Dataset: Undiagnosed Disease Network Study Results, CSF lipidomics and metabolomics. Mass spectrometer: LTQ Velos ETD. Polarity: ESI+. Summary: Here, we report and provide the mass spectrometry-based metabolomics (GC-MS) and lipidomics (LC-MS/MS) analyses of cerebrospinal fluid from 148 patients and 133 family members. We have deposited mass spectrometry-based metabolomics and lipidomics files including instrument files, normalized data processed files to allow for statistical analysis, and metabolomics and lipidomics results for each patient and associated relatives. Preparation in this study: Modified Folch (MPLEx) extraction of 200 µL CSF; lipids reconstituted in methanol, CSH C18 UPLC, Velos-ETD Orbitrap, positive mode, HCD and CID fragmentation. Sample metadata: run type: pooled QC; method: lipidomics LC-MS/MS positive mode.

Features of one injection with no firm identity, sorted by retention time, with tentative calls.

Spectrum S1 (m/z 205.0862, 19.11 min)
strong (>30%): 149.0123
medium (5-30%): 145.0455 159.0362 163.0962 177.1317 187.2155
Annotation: Composition C12H13O3+; not identified further. A better scan would help confirm this. Much of the strong signal is not assigned to this ion.

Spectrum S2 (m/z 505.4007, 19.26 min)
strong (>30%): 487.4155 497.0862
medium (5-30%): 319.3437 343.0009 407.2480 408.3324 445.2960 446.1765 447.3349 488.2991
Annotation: Best ion formula, uncertain: C30H53N2O4+. A better scan would help confirm this. Much of the strong signal is not assigned to this ion.

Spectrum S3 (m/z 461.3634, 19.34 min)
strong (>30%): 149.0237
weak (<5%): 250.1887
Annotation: Best ion formula, uncertain: C29H49O4+. Likely class: Benzene and substituted derivatives.
Peaks: m/z 149.0237 C8H5O3+

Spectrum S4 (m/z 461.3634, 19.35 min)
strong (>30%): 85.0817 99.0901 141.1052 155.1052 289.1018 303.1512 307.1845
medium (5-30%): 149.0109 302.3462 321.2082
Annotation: Composition C29H49O4+; not identified further. A better scan would help confirm this. Much of the strong signal is not assigned to this ion.

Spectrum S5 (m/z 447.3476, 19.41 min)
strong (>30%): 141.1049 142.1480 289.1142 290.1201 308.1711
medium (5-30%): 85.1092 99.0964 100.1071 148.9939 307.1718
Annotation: Best ion formula, uncertain: C28H47O4+. A better scan would help confirm this. Much of the strong signal is not assigned to this ion.

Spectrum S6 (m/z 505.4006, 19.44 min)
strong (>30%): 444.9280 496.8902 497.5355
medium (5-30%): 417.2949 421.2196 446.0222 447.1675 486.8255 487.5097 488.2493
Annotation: Best ion formula, uncertain: C30H53N2O4+. A better scan would help confirm this.

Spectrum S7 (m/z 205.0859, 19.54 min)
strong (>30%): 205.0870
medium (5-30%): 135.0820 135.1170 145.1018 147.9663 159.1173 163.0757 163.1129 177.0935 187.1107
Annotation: Best ion formula, uncertain: C12H13O3+. A better scan would help confirm this.

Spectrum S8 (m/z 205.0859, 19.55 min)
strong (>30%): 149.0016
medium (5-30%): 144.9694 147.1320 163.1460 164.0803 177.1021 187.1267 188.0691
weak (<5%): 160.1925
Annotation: Best ion formula, uncertain: C12H13O3+. A better scan would help confirm this. Much of the strong signal is not assigned to this ion.

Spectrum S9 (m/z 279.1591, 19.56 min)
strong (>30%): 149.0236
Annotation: C16H23O4+; most likely C16H22O4 as [M+H]+. No structure assigned. Likely class: Benzene and substituted derivatives.
Peaks: m/z 149.0236 C8H5O3+ (C8H18O lost)
Candidates for C16H22O4 [M+H]+, with the chance of each: Dibutyl phthalate, CCCCOC(=O)c1ccccc1C(=O)OCCCC 0.34; Octyl hydrogen phthalate, CCCCCCCCOC(=O)c1ccccc1C(=O)O 0.06; Diisobutyl phthalate, CC(C)COC(=O)c1ccccc1C(=O)OCC(C)C 0.06; something else 0.54

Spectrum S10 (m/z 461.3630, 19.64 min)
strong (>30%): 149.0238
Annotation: C29H49O4+; most likely C29H48O4 as [M+H]+. No structure assigned. Likely class: Benzene and substituted derivatives.
Peaks: m/z 149.0238 C8H5O3+
Candidates for C29H48O4 [M+H]+, with the chance of each: 1-O-decyl 2-O-undecyl benzene-1,2-dicarboxylate, CCCCCCCCCCCOC(=O)c1ccccc1C(=O)OCCCCCCCCCC 0.23; 2-henicosoxycarbonylbenzoic acid, CCCCCCCCCCCCCCCCCCCCCOC(=O)c1ccccc1C(=O)O 0.11; something else 0.66

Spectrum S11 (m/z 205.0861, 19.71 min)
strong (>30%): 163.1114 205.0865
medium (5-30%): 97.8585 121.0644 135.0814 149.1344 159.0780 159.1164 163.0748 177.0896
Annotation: Best ion formula, uncertain: C12H13O3+.

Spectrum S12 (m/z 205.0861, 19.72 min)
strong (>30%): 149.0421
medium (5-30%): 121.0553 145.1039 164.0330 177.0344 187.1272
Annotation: Best ion formula, uncertain: C12H13O3+. A better scan would help confirm this. Much of the strong signal is not assigned to this ion.

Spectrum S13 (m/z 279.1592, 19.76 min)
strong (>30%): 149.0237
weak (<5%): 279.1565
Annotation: C16H23O4+; most likely C16H22O4 as [M+H]+. No structure assigned. Likely class: Benzene and substituted derivatives.
Peaks: m/z 279.1565 C16H23O4+ (precursor); m/z 149.0237 C8H5O3+ (C8H18O lost)
Candidates for C16H22O4 [M+H]+, with the chance of each: Dibutyl phthalate, CCCCOC(=O)c1ccccc1C(=O)OCCCC 0.35; Diisobutyl phthalate, CC(C)COC(=O)c1ccccc1C(=O)OCC(C)C 0.06; Octyl hydrogen phthalate, CCCCCCCCOC(=O)c1ccccc1C(=O)O 0.06; something else 0.53

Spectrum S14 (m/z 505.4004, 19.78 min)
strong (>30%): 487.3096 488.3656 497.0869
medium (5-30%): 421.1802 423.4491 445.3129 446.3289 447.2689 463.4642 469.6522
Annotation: Best ion formula, uncertain: C30H53N2O4+. A better scan would help confirm this. Much of the strong signal is not assigned to this ion.

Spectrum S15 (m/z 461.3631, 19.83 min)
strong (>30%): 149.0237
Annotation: C29H49O4+; most likely C29H48O4 as [M+H]+. No structure assigned. Likely class: Benzene and substituted derivatives.
Peaks: m/z 149.0237 C8H5O3+
Candidates for C29H48O4 [M+H]+, with the chance of each: 1-O-decyl 2-O-undecyl benzene-1,2-dicarboxylate, CCCCCCCCCCCOC(=O)c1ccccc1C(=O)OCCCCCCCCCC 0.16; 2-henicosoxycarbonylbenzoic acid, CCCCCCCCCCCCCCCCCCCCCOC(=O)c1ccccc1C(=O)O 0.10; 2-O-heptan-2-yl 1-O-tetradecyl benzene-1,2-dicarboxylate, CCCCCCCCCCCCCCOC(=O)c1ccccc1C(=O)OC(C)CCCCC 0.03; something else 0.71

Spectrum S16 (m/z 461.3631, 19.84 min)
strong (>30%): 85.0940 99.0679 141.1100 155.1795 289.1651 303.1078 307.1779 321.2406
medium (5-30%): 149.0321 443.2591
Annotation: Composition C29H49O4+; not identified further. A better scan would help confirm this. Much of the strong signal is not assigned to this ion.

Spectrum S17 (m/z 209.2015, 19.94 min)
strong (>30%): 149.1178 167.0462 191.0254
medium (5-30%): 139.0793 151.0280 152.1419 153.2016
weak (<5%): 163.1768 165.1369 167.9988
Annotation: Composition C13H25N2+; not identified further. A better scan would help confirm this. Much of the strong signal is not assigned to this ion.

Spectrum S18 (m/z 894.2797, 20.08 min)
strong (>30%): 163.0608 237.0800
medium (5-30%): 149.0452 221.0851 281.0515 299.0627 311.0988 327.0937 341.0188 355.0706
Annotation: By mass alone: 163.0608 C6H11O5+, 149.0452 C5H9O5+.

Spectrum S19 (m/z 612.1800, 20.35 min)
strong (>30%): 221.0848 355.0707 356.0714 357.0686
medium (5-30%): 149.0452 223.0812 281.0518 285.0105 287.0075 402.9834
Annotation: By mass alone: 149.0452 C5H9O5+.

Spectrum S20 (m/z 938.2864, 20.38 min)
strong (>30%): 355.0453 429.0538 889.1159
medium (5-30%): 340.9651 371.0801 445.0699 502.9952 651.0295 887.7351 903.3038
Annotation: Likely siloxane background ion. A better scan would help confirm this.

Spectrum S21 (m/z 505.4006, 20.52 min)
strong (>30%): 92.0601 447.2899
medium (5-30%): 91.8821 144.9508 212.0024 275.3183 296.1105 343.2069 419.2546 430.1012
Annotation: Best ion formula, uncertain: C30H53N2O4+. A better scan would help confirm this.

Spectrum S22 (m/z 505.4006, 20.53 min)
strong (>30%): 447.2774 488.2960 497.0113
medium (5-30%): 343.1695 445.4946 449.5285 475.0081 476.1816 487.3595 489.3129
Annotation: Best ion formula, uncertain: C30H53N2O4+. A better scan would help confirm this. Much of the strong signal is not assigned to this ion.

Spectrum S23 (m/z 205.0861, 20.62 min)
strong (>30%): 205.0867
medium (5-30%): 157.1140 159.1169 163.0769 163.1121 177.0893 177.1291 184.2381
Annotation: Composition C12H13O3+; not identified further. A better scan would help confirm this.

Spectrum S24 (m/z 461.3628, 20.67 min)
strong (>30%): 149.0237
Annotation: Tentatively 1-O-decyl 2-O-(9-methyldecyl) benzene-1,2-dicarboxylate, CCCCCCCCCCOC(=O)c1ccccc1C(=O)OCCCCCCCCC(C)C or a related isomer (C29H48O4, [M+H]+). Likely class: Benzene and substituted derivatives.
Peaks: m/z 149.0237 C8H5O3+
Candidates for C29H48O4 [M+H]+, with the chance of each: 1-O-decyl 2-O-undecyl benzene-1,2-dicarboxylate, CCCCCCCCCCCOC(=O)c1ccccc1C(=O)OCCCCCCCCCC 0.25; CCCCCCCCCCCCCCOC(=O)c1ccccc1C(=O)OC(C(C)C)C(C)C 0.04; 2-O-heptan-2-yl 1-O-tetradecyl benzene-1,2-dicarboxylate, CCCCCCCCCCCCCCOC(=O)c1ccccc1C(=O)OC(C)CCCCC 0.03; 1-O-decyl 2-O-(9-methyldecyl) benzene-1,2-dicarboxylate, CCCCCCCCCCOC(=O)c1ccccc1C(=O)OCCCCCCCCC(C)C 0.03; something else 0.65

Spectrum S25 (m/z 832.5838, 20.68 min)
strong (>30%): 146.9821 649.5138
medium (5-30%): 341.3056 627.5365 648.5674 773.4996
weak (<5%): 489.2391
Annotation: Tentatively the lipid PC 38:4 (C46H84NO8P, [M+Na]+).
Peaks: m/z 627.5365 C41H71O4+; m/z 489.2391 C25H39NaO6P+; m/z 341.3056 C21H41O3+; m/z 146.9821 C2H5NaO4P+

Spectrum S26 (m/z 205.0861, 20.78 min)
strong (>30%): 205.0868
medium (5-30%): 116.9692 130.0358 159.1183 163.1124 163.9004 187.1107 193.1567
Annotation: Best ion formula, uncertain: C12H13O3+. A better scan would help confirm this.

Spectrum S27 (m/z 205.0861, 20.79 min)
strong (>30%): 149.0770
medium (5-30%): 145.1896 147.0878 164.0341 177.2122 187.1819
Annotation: Best ion formula, uncertain: C12H13O3+. Much of the strong signal is not assigned to this ion.

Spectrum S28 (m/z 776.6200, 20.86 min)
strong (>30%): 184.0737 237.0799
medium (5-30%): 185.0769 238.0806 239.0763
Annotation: Best ion formula, uncertain: C43H87NO8P+. A better scan would help confirm this.

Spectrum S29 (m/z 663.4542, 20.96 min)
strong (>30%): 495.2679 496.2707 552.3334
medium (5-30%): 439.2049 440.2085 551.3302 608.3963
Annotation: Tentatively Tris(2,4-di-tert-butylphenyl)phosphate, CC(C)(C)c1ccc(OP(=O)(Oc2ccc(C(C)(C)C)cc2C(C)(C)C)Oc2ccc(C(C)(C)C)cc2C(C)(C)C)c(C(C)(C)C)c1 (C42H63O4P, [M+H]+).

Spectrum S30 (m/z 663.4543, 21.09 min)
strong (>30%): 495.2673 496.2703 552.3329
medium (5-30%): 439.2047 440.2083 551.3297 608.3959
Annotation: Tentatively Tris(2,4-di-tert-butylphenyl)phosphate, CC(C)(C)c1ccc(OP(=O)(Oc2ccc(C(C)(C)C)cc2C(C)(C)C)Oc2ccc(C(C)(C)C)cc2C(C)(C)C)c(C(C)(C)C)c1 (C42H63O4P, [M+H]+).

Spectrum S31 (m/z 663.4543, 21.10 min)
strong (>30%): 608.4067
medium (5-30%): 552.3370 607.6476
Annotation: Best ion formula, uncertain: C42H64O4P+. A better scan would help confirm this. Much of the strong signal is not assigned to this ion.

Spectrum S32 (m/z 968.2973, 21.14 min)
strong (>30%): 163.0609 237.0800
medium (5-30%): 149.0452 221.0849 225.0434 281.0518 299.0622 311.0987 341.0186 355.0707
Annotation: By mass alone: 163.0609 C6H11O5+, 149.0452 C5H9O5+.

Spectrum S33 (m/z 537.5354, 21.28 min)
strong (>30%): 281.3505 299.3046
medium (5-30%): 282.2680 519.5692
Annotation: Composition C34H69N2O2+; not identified further. A better scan would help confirm this. Much of the strong signal is not assigned to this ion.

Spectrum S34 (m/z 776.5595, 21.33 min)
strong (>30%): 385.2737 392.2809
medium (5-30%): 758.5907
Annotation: Best ion formula, uncertain: C45H79NO7P+.
Peaks: m/z 392.2809 C23H38NO4+; m/z 385.2737 C25H37O3+
